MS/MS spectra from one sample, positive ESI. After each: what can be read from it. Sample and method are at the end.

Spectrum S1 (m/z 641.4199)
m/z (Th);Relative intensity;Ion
93.070;18.3;C7H9+
105.070;22.4;C8H9+
107.086;28.2;C8H11+
119.086;30.2;C9H11+
121.101;34.4;C9H13+
133.101;23.7;C10H13+
143.086;23.2;C11H11+
145.101;28.4;C11H13+
149.096;23.5;C10H13O+
151.075;21.0;C9H11O2+
157.101;34.1;C12H13+
159.117;27.6;C12H15+
165.091;41.6;C10H13O2+
169.101;19.0;C13H13+
171.117;27.1;C13H15+
183.117;20.0;C14H15+
197.133;21.4;C15H17+
203.143;18.4;C14H19O+
215.143;29.1;C15H19O+
221.154;57.8;C14H21O2+
549.357;91.8;C35H49O5+ loss of C7H8
641.421;100.0;C42H57O5+ (precursor)
Interpretation: The ion is C42H57O5+. Class: Prenol lipids. Estimated probability 0.95. tR 10.4 min.
Chance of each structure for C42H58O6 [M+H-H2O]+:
23% Fucoxanthin, CC(=O)OC1CC(C)(C)C(=C=CC(C)=CC=CC(C)=CC=CC=C(C)C=CC=C(C)C(=O)CC23OC2(C)CC(O)CC3(C)C)C(C)(O)C1
77% something else

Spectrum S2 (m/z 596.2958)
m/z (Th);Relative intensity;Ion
79.054;3.8;
81.070;8.0;C6H9+
86.096;3.5;
91.054;4.2;C7H7+
93.070;5.9;C7H9+
95.085;4.1;C7H11+
104.107;12.1;C5H14NO+
105.070;4.3;C8H9+
107.086;4.8;C8H11+
109.101;3.7;
110.021;8.0;C3H5NNaO2+
119.086;4.3;C9H11+
120.966;28.4;
121.101;5.0;C9H13+
131.086;3.7;
133.101;3.6;
145.101;3.6;
184.073;19.4;
207.998;100.0;C3H8NNaO6P+
389.305;16.8;C25H41O3+
509.262;5.3;
596.289;6.9;
Interpretation: A weak lead: LPS 22:4, C28H48NO9P, [M+Na]+. Estimated probability 0.57. tR 10.3 min.

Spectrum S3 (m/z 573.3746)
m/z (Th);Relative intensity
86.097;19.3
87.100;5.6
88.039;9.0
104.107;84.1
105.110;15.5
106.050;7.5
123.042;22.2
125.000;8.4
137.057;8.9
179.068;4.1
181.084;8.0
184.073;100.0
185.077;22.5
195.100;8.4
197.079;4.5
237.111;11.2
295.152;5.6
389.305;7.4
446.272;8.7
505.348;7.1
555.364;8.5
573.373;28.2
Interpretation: Likely the lipid LPC 22:4 (C30H54NO7P, [M+H]+). What was isolated is the M+1 isotope of that ion. Estimated probability 0.90. tR 10.4 min.

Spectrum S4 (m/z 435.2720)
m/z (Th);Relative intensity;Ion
97.065;5.7;C6H9O+
113.060;3.5;
123.042;8.6;C5H8NaO2+
123.080;4.1;C8H11O+
147.042;3.2;
163.037;3.2;
193.084;3.2;
209.115;3.3;
217.120;9.6;C12H18NaO2+
219.099;100.0;C11H16NaO3+
221.115;3.1;
223.131;24.1;C11H20NaO3+
247.131;5.9;C13H20NaO3+ loss of C10H20O3
333.203;3.0;
345.205;14.1;
347.183;85.4;C18H28NaO5+ loss of C5H12O
347.253;4.0;
349.198;13.2;C18H30NaO5+ loss of C5H10O
375.214;6.5;C20H32NaO5+ loss of C3H8O
401.266;24.2;
417.260;20.5;C23H38NaO5+ loss of H2O
418.269;3.5;
Interpretation: Best ion formula, uncertain: C23H40NaO6+. Estimated probability 0.66. tR 10.7 min.

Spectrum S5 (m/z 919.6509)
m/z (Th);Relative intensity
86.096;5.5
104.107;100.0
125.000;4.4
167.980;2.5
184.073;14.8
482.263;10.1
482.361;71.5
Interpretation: Low-mass fragments fit 104.107 C5H14NO+, 86.096 C5H12N+. Often a marker: 104.107 (choline); isomers are possible. No confident formula. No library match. tR 10.4 min.

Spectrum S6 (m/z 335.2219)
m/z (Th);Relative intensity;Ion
81.070;10.7;C6H9+
93.070;7.3;C7H9+
95.086;11.0;C7H11+
97.065;13.4;C6H9O+
107.086;8.2;C8H11+
109.065;7.3;C7H9O+
119.085;7.1;C9H11+
121.102;8.5;C9H13+
123.080;12.6;C8H11O+
135.081;8.5;C9H11O+
137.060;81.6;C8H9O2+ loss of C12H22O2
145.101;7.6;C11H13+ loss of C9H18O4
159.117;7.7;C12H15+ loss of C8H16O4
161.133;18.5;C12H17+ loss of C8H14O4
173.133;12.4;C13H17+ loss of C7H14O4
205.123;7.1;C13H17O2+ loss of C7H14O2
239.179;9.8;C18H23+ loss of C2H8O4
267.175;12.6;C19H23O+ loss of CH8O3
277.141;19.2;
285.185;22.3;C19H25O2+ loss of CH6O2
303.196;100.0;C19H27O3+ loss of CH4O
335.220;49.4;C20H31O4+ (precursor)
Interpretation: Likely formula C20H30O4 ([M+H]+, ion C20H31O4+). Estimated probability 0.89. tR 10.7 min.

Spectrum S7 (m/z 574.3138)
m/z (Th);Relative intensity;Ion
79.054;16.1;C6H7+
81.070;31.7;C6H9+
88.039;100.0;C3H6NO2+
91.054;19.9;C7H7+
93.070;22.6;C7H9+
95.086;31.2;C7H11+
98.984;39.8;H4O4P+
105.070;19.0;C8H9+
106.050;60.1;C3H8NO3+
107.086;14.7;C8H11+
109.101;13.3;C8H13+
119.086;18.6;C9H11+
121.101;17.0;C9H13+
131.086;15.1;C10H11+
133.101;17.8;C10H13+
145.101;11.4;C11H13+
155.010;15.5;C3H8O5P+
173.021;22.9;C3H10O6P+
239.237;12.4;C16H31O+
313.274;45.2;C19H37O3+
315.268;21.9;C22H35O+
389.305;81.7;C25H41O3+ loss of C3H8NO6P
Interpretation: A weak lead: LPS 22:4, C28H48NO9P, [M+H]+. Estimated probability 0.66. tR 10.4 min.

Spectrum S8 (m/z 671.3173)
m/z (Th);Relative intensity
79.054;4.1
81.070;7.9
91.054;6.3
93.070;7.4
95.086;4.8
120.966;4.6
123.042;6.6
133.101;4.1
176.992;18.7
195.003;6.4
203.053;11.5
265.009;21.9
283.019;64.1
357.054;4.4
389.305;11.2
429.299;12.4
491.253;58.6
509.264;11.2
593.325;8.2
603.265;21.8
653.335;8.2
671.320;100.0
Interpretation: Losses from the precursor: C6H10O5 to 509.264, C6H12O6 to 491.253. Low-mass fragments fit 133.101 C10H13+, 95.086 C7H11+, 93.070 C7H9+, 91.054 C7H7+, 81.070 C6H9+, 79.054 C6H7+. No confident formula. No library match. tR 10.6 min.

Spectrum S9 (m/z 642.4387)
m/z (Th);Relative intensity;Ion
86.097;4.1;C5H12N+
104.107;100.0;C5H14NO+
132.102;19.4;C6H14NO2+
550.362;2.0;
601.263;10.2;
642.436;75.9;C38H60NO7+ (precursor)
Interpretation: Best ion formula, uncertain: C38H60NO7+. Estimated probability 0.70. tR 10.7 min.
Chance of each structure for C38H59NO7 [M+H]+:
14% CCC=CCC=CCC=CCC=CCC=CCC=CCC=CCC=CCCC(=O)OCC(O)COC(OCC[N+](C)(C)C)C(=O)[O-] (in silico)
86% something else

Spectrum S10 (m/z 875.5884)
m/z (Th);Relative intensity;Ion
84.081;5.9;C5H10N+
97.101;2.0;
104.107;8.8;C5H14NO+
155.010;9.6;C3H8O5P+
266.284;100.0;C18H36N+
284.295;51.5;C18H38NO+
364.262;7.1;C18H39NO4P+
395.255;2.7;
420.287;30.0;C21H43NO5P+
438.298;96.9;C21H45NO6P+
445.269;5.2;C25H37N2O5+
446.272;2.8;
504.344;2.3;
Interpretation: Best ion formula, uncertain: C42H89N2O12P2+. Estimated probability 0.58. tR 10.4 min.

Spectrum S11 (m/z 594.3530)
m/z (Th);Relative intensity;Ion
86.097;15.8;C5H12N+
104.107;100.0;C5H14NO+
146.982;20.6;C2H5NaO4P+
389.306;2.6;
411.287;2.1;
535.280;66.5;C27H45NaO7P+ loss of C3H9N
594.353;14.6;C30H54NNaO7P+ (precursor)
Interpretation: A weak lead: LPC 22:4, C30H54NO7P, [M+Na]+. Estimated probability 0.62. tR 10.4 min.

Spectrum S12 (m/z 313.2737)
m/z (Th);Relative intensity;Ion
81.070;18.1;C6H9+
83.086;15.7;C6H11+
85.101;20.1;C6H13+
91.054;3.4;C7H7+
95.086;27.2;C7H11+
97.065;4.3;C6H9O+
97.101;6.9;C7H13+
99.080;4.0;C6H11O+
107.085;3.8;C8H11+
109.101;20.6;C8H13+
121.101;3.8;C9H13+ loss of C10H24O3
123.042;21.6;
123.080;5.7;C8H11O+ loss of C11H26O2
123.117;6.9;C9H15+ loss of C10H22O3
137.057;3.9;
137.096;3.7;C9H13O+ loss of C10H24O2
167.068;3.4;
181.083;9.6;
183.062;3.9;
197.078;9.7;
257.248;6.6;C16H33O2+ loss of C3H4O
313.274;100.0;C19H37O3+ (precursor)
Interpretation: A weak lead: MG 16:0, C19H38O4, [M+H-H2O]+. Estimated probability 0.66. tR 10.6 min.

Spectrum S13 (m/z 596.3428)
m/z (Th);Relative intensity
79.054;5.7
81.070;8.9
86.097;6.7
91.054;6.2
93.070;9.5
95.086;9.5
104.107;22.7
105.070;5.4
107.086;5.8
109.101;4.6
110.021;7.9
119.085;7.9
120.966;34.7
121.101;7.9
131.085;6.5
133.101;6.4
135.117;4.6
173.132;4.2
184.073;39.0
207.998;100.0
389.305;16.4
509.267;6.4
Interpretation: Low-mass fragments fit 133.101 C10H13+, 131.085 C10H11+, 121.101 C9H13+, 119.085 C9H11+, 107.086 C8H11+, 105.070 C8H9+, 104.107 C5H14NO+, 95.086 C7H11+, 93.070 C7H9+, 91.054 C7H7+, 86.097 C5H12N+, 81.070 C6H9+, 79.054 C6H7+. Often a marker: 104.107 (choline); isomers are possible. No confident formula. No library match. tR 10.3 min.

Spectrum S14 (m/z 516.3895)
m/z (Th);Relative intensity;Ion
86.097;3.7;
104.107;97.8;C5H14NO+
122.060;4.0;C7H8NO+
132.102;19.0;C6H14NO2+
140.071;2.8;
516.389;100.0;C28H54NO7+ (precursor)
Interpretation: Tentatively LDGCC 18:1, CCCCCCCCC=CCCCCCCCC(=O)OCC(O)COC(OCC[N+](C)(C)C)C(=O)[O-] or a related isomer (C28H53NO7, [M+H]+). Estimated probability 0.63. tR 10.4 min.
Chance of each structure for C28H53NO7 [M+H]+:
63% LDGCC 18:1, CCCCCCCCC=CCCCCCCCC(=O)OCC(O)COC(OCC[N+](C)(C)C)C(=O)[O-]
37% something else

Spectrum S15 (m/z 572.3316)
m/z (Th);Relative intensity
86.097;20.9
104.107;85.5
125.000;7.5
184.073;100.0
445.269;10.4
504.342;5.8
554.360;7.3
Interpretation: Low-mass fragments fit 104.107 C5H14NO+, 86.097 C5H12N+. Often a marker: 104.107 (choline); isomers are possible. Candidate ion formulas, none certain: C27H52NNaO8P+ 0.21. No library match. tR 10.4 min.

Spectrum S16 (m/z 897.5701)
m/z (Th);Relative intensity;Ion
85.911;2.6;
86.097;3.2;
104.107;20.1;C5H14NO+
135.163;2.7;
145.998;4.5;C2H6NNaO3P+
176.992;25.5;C3H7NaO5P+
216.275;3.3;
235.241;2.9;
337.271;3.7;
399.228;10.5;
407.449;3.0;
417.238;100.0;
445.270;9.4;
446.274;5.7;
460.280;65.5;C21H44NNaO6P+
504.342;10.8;C24H52NNaO6P+
505.345;9.1;C23H50N2NaO8+
530.463;2.9;
Interpretation: A weak lead: LPE O-16:1, C21H44NO6P, [2M+Na]+. Another ion of the same compound would help confirm this. Estimated probability 0.51. tR 10.4 min.

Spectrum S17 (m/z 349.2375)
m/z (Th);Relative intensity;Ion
81.070;10.5;C6H9+
93.070;8.0;C7H9+
95.086;20.7;C7H11+
105.070;7.5;C8H9+
109.101;13.0;C8H13+
121.101;9.8;C9H13+
123.081;28.6;C8H11O+
135.119;7.6;
147.116;8.9;C11H15+
159.117;13.8;C12H15+ loss of C9H18O4
175.147;10.6;C13H19+ loss of C8H14O4
179.143;45.9;C12H19O+ loss of C9H14O3
215.180;21.4;C16H23+ loss of C5H10O4
229.195;9.4;C17H25+ loss of C4H8O4
239.179;15.6;C18H23+ loss of C3H10O4
257.191;23.3;C18H25O+ loss of C3H8O3
289.143;12.5;
291.157;11.5;
291.229;100.0;
293.212;7.7;C18H29O3+ loss of C3H4O
331.264;8.9;
349.235;81.2;C21H33O4+ (precursor)
Interpretation: The ion is C21H33O4+. Estimated probability 1.00. tR 10.4 min.
Chance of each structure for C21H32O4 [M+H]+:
18% Alfadolone, CC12CC(=O)C3C(CCC4CC(O)CCC43C)C1CCC2C(=O)CO
82% something else

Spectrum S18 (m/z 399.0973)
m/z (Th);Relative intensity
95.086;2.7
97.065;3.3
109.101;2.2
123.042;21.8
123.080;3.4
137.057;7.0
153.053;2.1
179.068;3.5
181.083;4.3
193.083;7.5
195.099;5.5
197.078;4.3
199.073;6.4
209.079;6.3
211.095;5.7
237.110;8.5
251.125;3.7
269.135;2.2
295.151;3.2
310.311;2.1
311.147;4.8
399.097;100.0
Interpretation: Low-mass fragments fit 123.080 C8H11O+, 109.101 C8H13+, 97.065 C6H9O+, 95.086 C7H11+. Candidate ion formulas, none certain: C20H19ClF3O3+ 0.18. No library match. tR 10.7 min.

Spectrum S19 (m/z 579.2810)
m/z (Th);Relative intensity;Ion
115.037;8.2;C3H8NaO3+
149.021;5.4;
230.994;8.7;
249.004;7.2;C6H10NaO7S+
341.052;11.6;C9H18NaO10S+
353.266;100.0;C19H38NaO4+
561.271;2.0;
579.280;11.6;C25H48NaO11S+ (precursor)
Interpretation: Likely the lipid SQMG 16:0 (C25H48O11S, [M+Na]+). Estimated probability 0.74. tR 10.4 min.

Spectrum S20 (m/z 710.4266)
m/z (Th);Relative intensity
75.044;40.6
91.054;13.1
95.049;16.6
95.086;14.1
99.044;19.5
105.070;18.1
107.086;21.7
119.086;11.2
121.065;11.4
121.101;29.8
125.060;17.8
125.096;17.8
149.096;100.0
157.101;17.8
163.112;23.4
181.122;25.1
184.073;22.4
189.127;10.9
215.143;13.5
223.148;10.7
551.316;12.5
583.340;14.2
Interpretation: Candidate ion formulas, none certain: C41H60NO9+ 0.63. If right, neutral C41H59NO9, [M+H]+. Assuming C41H60NO9+: fragments: 223.148 C17H19+, 215.143 C15H19O+, 189.127 C13H17O+, 181.122 C11H17O2+, 163.112 C11H15O+, 157.101 C12H13+, 149.096 C10H13O+, 125.096 C8H13O+, 125.060 C7H9O2+, 121.101 C9H13+, 121.065 C8H9O+, 119.086 C9H11+, 107.086 C8H11+, 105.070 C8H9+, 99.044 C5H7O2+, 95.086 C7H11+, 95.049 C6H7O+, 91.054 C7H7+, 75.044 C3H7O2+. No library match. tR 10.6 min.

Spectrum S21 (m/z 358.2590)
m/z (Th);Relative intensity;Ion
81.070;3.2;
95.086;2.1;
111.044;7.8;C6H7O2+
135.117;3.3;
137.060;49.5;C8H9O2+
137.132;2.0;
147.117;3.0;
149.096;2.5;
161.096;3.4;
163.112;2.0;
175.112;3.3;
179.107;2.2;
203.179;6.6;
213.164;2.9;
221.190;2.3;
231.175;11.4;C16H23O+ loss of C3H13NO4
249.185;12.2;C16H25O2+ loss of C3H11NO3
277.180;100.0;C17H25O3+ loss of C2H11NO2
295.190;31.0;C17H27O4+ loss of C2H9NO
309.206;7.7;C18H29O4+ loss of CH7NO
Interpretation: Tentatively COC(=O)CCCCCCCCCCC1(OC)OC(=O)C(C)=C1C or a related isomer (C19H32O5, [M+NH4]+). Estimated probability 0.60. tR 10.6 min.
Chance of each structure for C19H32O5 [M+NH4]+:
60% COC(=O)CCCCCCCCCCC1(OC)OC(=O)C(C)=C1C
4% COC1(OC)CC(=O)C(CCCCCCCCCCO)=C(C)C1=O
36% something else

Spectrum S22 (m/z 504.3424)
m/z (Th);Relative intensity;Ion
86.097;17.5;C5H12N+
104.107;82.8;C5H14NO+
146.982;7.1;C2H5NaO4P+
445.269;100.0;C21H43NaO6P+ loss of C3H9N
504.343;26.7;C24H52NNaO6P+ (precursor)
Interpretation: A weak lead: LPC O-16:0, C24H52NO6P, [M+Na]+. Estimated probability 0.64. tR 10.4 min.

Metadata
Organism listed for the study: Coral
Acquired on: Q Exactive
Study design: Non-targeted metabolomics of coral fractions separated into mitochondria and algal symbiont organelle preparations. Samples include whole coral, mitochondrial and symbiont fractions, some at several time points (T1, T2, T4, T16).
Sample metadata: material: whole coral
Dataset: Coral Organelles
